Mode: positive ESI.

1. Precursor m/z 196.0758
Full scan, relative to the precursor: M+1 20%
141.0700,100 "C11H9+ (loss of C2HNO)"
167.0732,92 "C12H9N+•"
153.0701,88 "C12H9+ (loss of HNCO)"
196.0759,88 "C13H10NO+ (precursor)"
167.0856,83
152.0623,67 "C12H8+•"
168.0808,48 "C12H10N+ (loss of CO)"
178.0785,38
179.0864,35
165.0702,26
168.0890,26
169.0652,26 "C12H9O+ (loss of HCN)"
56.9656,24
177.0699,16
168.0568,14 "C12H8O+•"
105.0339,12 "C7H5O+ (loss of C6H5N)"
176.0620,8
115.0545,7 "C9H7+ (loss of C4H3NO)"
166.0722,6
179.0729,6
180.0893,6
142.0729,6
136.0474,6
166.0789,6
95.0496,6
146.0125,5
119.0495,5 "C8H7O+ (loss of C5H3N)"
159.0807,5
What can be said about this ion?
Likely formula C13H9NO ([M+H]+, ion C13H10NO+). Confidence 0.89. RT = 602 s CE 55.
Ranked candidates for C13H9NO [M+H]+: Pyridarone, c1ccc2oc(-c3ccncc3)cc2c1 10% | not listed 90%

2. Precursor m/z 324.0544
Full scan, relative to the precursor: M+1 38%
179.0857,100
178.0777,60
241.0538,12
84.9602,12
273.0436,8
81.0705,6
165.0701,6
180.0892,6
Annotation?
Probably not a sample metabolite as such: calcium adduct ion, CaC16H14NO4+. Confidence 0.53. RT = 604 s CE 55.

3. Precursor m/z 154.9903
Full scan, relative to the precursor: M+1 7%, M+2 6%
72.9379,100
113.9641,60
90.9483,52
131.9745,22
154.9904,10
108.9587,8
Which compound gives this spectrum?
Likely inorganic or metal-containing ion. Confidence 0.80. RT = 605 s CE 55.

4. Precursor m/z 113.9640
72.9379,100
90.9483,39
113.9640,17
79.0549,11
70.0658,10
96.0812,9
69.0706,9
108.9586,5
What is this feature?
Probably not a sample metabolite as such: iron adduct ion, FeC2H4NO+. Confidence 0.97. RT = 606 s CE 55.

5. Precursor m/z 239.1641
239.1643,100 "C14H23O3+ (precursor)"
179.0861,33
178.0776,18
67.0550,15 "C5H7+"
165.0699,14
126.0315,14 "C6H6O3+•"
69.0706,13 "C5H9+"
81.0705,13 "C6H9+"
55.0550,11 "C4H7+"
56.9656,11
95.0861,10 "C7H11+"
131.0857,9 "C10H11+"
167.0856,9
180.0891,8
155.0856,8 "C12H11+ (loss of C2H12O3)"
197.1325,8
204.0435,8
57.0707,7 "C4H9+"
83.0862,7 "C6H11+"
81.0342,7 "C5H5O+"
183.1171,7
87.0082,7 "C3H3O3+"
204.0542,6
93.0704,6 "C7H9+"
84.9602,6
68.9978,6 "C3HO2+"
152.0623,6
127.0394,5 "C6H7O3+"
Best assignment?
Best ion formula, uncertain: C14H23O3+. Confidence 0.70. RT = 611 s CE 55.

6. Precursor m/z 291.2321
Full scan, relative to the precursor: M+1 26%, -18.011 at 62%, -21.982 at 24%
165.0701,100
105.0705,63 "C8H9+"
107.0859,63 "C8H11+"
81.0704,58 "C6H9+"
121.1015,57 "C9H13+"
119.0860,54 "C9H11+"
93.0705,51 "C7H9+"
95.0861,50 "C7H11+"
135.1171,45 "C10H15+"
149.0486,43
133.1014,41 "C10H13+"
67.0550,36 "C5H7+"
123.1172,32 "C9H15+"
161.1326,29 "C12H17+"
109.1016,29 "C8H13+"
147.1168,28 "C11H15+"
159.1168,28 "C12H15+"
145.1015,27 "C11H13+"
69.0707,27 "C5H9+"
91.0550,27 "C7H7+"
179.0861,25
201.1640,23 "C15H21+ (loss of C4H10O2)"
178.0779,22
79.0549,19 "C6H7+"
55.0551,19 "C4H7+"
175.1481,18 "C13H19+"
56.9657,17
157.1013,17 "C12H13+"
What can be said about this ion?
Ion formula C19H31O2+; adduct and structure open. Likely class: Fatty Acyls. Confidence 1.00. RT = 613 s CE 55.

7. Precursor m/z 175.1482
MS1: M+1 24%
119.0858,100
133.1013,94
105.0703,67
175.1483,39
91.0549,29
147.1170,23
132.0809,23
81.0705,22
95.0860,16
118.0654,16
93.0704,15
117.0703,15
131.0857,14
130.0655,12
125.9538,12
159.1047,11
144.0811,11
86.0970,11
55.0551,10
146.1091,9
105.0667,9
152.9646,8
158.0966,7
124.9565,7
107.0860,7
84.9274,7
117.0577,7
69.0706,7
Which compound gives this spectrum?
Mass differences fit C2H4 to 147.1170, C3H6 to 133.1013, C4H8 to 119.0858. Small ions: 147.1170 C11H15+, 133.1013 C10H13+, 131.0857 C10H11+, 119.0858 C9H11+, 117.0703 C9H9+, 107.0860 C8H11+, 105.0703 C8H9+, 95.0860 C7H11+, 93.0704 C7H9+, 91.0549 C7H7+, 81.0705 C6H9+. Possible markers: 91.0549 (benzyl or tropylium). Formula: undetermined. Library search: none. RT = 614 s CE 55.

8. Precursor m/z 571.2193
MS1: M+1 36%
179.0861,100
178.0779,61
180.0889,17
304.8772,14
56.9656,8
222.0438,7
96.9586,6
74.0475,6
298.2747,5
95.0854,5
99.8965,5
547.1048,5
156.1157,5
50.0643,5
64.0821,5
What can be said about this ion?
Small ions: 95.0854 C7H11+. Ranked ion formulas (unconfirmed): C18H39N2O18+, score 0.10. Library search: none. RT = 614 s CE 55.

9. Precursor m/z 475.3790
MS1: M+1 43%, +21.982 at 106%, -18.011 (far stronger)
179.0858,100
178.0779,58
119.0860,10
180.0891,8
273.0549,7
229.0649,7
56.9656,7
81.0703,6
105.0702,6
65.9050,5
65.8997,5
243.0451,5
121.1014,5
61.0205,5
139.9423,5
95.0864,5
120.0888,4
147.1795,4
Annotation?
Ranked ion formulas (unconfirmed): C30H51O4+, score 0.78. Under C30H51O4+: assigned ions: 179.0858 C14H11+, 121.1014 C9H13+, 119.0860 C9H11+, 105.0702 C8H9+, 95.0864 C7H11+, 81.0703 C6H9+. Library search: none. RT = 614 s CE 55.

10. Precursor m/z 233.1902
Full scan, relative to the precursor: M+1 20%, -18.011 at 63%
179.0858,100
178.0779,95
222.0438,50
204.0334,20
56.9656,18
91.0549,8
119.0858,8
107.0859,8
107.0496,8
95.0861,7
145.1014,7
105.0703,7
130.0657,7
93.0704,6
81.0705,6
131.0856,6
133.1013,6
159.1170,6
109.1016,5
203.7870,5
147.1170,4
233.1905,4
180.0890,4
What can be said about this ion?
Best ion formula, uncertain: C16H25O+. The call may need more than this one scan. Some main peaks are unassigned, so the spectrum may be mixed. RT = 615 s CE 55.

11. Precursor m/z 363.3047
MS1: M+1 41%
179.0860,100 "C14H11+"
95.0861,91 "C7H11+"
81.0706,80 "C6H9+"
159.1170,77 "C12H15+"
107.0861,72 "C8H11+"
133.1015,66 "C10H13+"
145.1014,55 "C11H13+"
178.0783,54
105.0704,52 "C8H9+"
93.0706,51 "C7H9+"
157.1013,51 "C12H13+"
204.1082,47
171.1171,41 "C13H15+"
109.1017,41 "C8H13+"
304.8734,40
119.0859,40 "C9H11+"
185.1328,37 "C14H17+"
169.1016,34 "C13H13+"
135.1171,34 "C10H15+"
183.1173,33 "C14H15+"
121.1015,30 "C9H13+"
161.1330,30 "C12H17+"
131.0860,30 "C10H11+"
143.0857,29 "C11H11+"
199.1486,28 "C15H19+"
197.1329,27 "C15H17+"
67.0551,26 "C5H7+"
201.1640,26 "C15H21+"
Best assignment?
Best ion formula, uncertain: C27H39+. This ion alone may not settle the call. Confidence 0.71. RT = 615 s CE 55.

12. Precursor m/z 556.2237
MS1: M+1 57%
130.0654,100 "C9H8N+"
179.0858,25 "C14H11+"
178.0779,12 "C14H10+•"
What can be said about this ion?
Best ion formula, uncertain: C35H30N3O4+. Confidence 0.50. RT = 616 s CE 55.

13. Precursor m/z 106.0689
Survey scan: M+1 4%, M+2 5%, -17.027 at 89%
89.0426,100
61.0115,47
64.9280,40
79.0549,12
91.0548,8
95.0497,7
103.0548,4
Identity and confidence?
Mass differences fit NH3 to 89.0426, C2H7N to 61.0115. Formula: undetermined. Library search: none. RT = 620 s CE 55.

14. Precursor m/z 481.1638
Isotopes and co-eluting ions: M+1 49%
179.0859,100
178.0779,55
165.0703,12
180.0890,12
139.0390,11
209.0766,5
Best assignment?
Small ions: 139.0390 C7H7O3+. Formula: undetermined. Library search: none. RT = 627 s CE 55.

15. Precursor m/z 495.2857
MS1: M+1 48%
179.0859,100 "C14H11+"
178.0779,62 "C14H10+•"
84.0814,32 "C5H10N+"
304.8734,21
202.2561,16
180.0890,11
127.0870,8 "C6H11N2O+"
130.0866,6 "C6H12NO2+"
Which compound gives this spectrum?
Best ion formula, uncertain: C29H39N2O5+. Confidence 0.75. RT = 627 s CE 55.

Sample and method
Organism or sample type: Bacteroides thetaiotaomicron
Mass spectrometer: Thermo Q-Exactive HF
Strain: ATCC 29148
Treatment: 13C-labelled inulin tracer
Material: microbial cells
Time: 24 h
Method: Fmoc-derivatization-LC-HRMS
Sample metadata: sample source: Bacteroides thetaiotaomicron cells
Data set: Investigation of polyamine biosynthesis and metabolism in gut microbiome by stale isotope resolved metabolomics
